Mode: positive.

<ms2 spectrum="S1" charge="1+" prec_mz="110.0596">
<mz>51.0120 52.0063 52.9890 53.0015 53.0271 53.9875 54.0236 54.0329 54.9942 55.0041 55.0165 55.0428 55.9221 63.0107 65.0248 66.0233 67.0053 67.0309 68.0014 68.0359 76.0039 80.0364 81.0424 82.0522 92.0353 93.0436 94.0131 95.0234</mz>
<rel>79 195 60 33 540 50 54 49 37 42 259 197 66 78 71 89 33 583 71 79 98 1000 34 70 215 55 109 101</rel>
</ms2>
Ion formula C6H8NO+; adduct and structure open. A better scan would help confirm this. Much of the strong signal is not assigned to this ion. tR 27 s.

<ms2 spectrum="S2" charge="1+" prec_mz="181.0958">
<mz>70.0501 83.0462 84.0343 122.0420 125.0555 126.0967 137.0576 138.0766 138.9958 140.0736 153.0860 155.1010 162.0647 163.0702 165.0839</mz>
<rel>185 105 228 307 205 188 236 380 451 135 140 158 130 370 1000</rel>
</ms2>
Ion formula probably C9H13N2O2+. A better scan would help confirm this. tR 26 s.

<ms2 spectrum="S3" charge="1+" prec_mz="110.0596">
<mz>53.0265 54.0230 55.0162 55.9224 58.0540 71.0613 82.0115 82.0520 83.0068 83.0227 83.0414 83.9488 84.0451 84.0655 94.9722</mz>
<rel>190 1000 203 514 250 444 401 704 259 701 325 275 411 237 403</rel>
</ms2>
Ion formula C6H8NO+; adduct and structure open. A better scan would help confirm this. tR 29 s.

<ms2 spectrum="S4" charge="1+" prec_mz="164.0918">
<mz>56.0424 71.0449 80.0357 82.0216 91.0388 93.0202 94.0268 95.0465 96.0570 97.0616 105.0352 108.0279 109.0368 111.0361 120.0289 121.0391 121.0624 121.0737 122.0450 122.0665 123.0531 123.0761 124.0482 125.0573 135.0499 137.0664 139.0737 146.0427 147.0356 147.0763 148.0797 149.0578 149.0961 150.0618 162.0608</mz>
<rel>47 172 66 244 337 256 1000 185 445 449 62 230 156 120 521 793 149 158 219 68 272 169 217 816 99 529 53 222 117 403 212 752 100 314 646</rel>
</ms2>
Ion formula probably C7H10N5+. A better scan would help confirm this. tR 32 s.

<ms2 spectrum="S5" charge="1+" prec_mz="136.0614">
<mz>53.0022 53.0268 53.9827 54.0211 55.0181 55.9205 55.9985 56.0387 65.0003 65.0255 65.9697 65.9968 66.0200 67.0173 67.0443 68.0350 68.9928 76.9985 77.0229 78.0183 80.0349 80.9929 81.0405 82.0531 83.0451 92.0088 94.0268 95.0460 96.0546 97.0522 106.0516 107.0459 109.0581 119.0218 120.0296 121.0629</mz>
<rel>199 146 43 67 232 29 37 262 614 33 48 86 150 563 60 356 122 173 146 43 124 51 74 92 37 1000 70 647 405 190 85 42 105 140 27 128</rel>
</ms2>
Ion formula probably C5H6N5+. A better scan would help confirm this. Much of the strong signal is not assigned to this ion. tR 25 s.

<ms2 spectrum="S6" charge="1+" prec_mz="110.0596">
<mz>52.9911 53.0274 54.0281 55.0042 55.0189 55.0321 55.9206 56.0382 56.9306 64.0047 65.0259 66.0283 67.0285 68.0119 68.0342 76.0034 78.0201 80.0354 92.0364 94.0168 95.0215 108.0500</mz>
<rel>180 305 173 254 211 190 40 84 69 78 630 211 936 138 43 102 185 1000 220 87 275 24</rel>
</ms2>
Ion formula probably C6H8NO+. Much of the strong signal is not assigned to this ion. tR 25 s.

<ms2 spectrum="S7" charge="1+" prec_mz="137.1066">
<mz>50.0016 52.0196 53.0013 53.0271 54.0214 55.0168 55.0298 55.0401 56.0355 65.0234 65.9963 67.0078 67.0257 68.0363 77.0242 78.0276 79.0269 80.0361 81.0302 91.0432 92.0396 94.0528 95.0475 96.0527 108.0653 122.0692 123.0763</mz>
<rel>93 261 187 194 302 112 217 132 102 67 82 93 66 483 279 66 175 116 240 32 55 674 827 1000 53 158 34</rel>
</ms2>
Ion formula probably C8H13N2+. tR 25 s.
Annotated peaks: 50.0016 C3N+; 52.0196 C3H2N+; 55.0298 C2H3N2+

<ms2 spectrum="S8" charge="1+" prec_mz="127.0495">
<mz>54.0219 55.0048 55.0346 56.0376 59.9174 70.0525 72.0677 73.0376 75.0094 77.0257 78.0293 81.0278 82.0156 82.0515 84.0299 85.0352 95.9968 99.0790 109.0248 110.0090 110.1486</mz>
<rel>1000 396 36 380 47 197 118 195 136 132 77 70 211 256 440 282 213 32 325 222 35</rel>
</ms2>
Ion C5H7N2O2+, likely [M+H]+ of C5H6N2O2; structure open. tR 31 s.

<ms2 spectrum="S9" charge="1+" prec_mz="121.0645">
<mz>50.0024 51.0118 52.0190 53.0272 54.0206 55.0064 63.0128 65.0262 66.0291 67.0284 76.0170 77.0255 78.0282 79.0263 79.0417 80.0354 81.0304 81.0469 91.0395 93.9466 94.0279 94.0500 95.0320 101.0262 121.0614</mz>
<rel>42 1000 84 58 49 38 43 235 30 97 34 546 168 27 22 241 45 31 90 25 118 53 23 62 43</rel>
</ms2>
Ion formula probably C8H9O+. Another ion of the same compound would help confirm this. Much of the strong signal is not assigned to this ion. tR 23 s.

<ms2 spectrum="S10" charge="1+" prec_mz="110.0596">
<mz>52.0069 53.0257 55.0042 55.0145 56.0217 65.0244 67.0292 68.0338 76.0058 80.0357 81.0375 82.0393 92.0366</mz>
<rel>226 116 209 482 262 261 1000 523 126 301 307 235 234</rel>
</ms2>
Ion formula probably C6H8NO+. Much of the strong signal is not assigned to this ion. tR 29 s.

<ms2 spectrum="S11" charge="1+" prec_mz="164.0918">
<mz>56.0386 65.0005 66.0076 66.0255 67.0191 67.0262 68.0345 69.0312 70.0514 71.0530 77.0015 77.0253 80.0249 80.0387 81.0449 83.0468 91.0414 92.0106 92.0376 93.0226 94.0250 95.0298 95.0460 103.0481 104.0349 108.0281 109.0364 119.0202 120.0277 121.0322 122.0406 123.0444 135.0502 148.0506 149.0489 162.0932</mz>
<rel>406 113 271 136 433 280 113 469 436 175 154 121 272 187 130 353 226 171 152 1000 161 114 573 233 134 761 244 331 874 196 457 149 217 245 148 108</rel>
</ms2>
Ion formula C7H10N5+; adduct and structure open. A better scan would help confirm this. Much of the strong signal is not assigned to this ion. tR 32 s.

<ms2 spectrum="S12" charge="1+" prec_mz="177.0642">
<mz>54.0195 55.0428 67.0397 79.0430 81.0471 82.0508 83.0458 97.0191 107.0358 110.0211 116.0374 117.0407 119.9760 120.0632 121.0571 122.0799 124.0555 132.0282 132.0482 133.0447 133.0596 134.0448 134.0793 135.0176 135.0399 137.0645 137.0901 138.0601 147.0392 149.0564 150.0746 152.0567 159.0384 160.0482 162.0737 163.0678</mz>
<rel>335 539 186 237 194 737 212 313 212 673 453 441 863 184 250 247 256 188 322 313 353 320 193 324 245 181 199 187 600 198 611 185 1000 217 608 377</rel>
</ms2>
Ion formula probably C9H9N2O2+. A better scan would help confirm this. Much of the strong signal is not assigned to this ion. tR 28 s.

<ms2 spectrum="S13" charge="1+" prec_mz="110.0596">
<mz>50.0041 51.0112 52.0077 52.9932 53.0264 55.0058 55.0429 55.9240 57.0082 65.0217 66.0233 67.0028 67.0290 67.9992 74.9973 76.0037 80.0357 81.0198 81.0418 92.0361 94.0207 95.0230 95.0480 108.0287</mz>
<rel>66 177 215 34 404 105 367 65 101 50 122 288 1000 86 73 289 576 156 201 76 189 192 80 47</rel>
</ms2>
Ion formula probably C6H8NO+. Much of the strong signal is not assigned to this ion. tR 26 s.

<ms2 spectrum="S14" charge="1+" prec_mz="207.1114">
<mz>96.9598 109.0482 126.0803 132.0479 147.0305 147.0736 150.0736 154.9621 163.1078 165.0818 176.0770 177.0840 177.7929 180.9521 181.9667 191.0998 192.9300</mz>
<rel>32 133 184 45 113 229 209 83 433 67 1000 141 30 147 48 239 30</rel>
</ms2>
Ion formula probably C11H15N2O2+. A better scan would help confirm this. tR 31 s.

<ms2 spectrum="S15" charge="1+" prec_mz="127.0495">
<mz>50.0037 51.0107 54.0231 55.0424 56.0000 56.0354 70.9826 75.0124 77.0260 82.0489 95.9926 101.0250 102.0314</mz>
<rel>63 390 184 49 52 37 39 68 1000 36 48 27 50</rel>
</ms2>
Ion formula C5H7N2O2+; adduct and structure open. A better scan would help confirm this. tR 31 s.

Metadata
Species: Antarctic bacteria
Mass spectrometer: Agilent QTOF
Treatment: untreated control
Medium: IMA
Data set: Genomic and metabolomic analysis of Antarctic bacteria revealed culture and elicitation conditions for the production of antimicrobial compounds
Tags: Metabolome, Antarctic, Bacteria
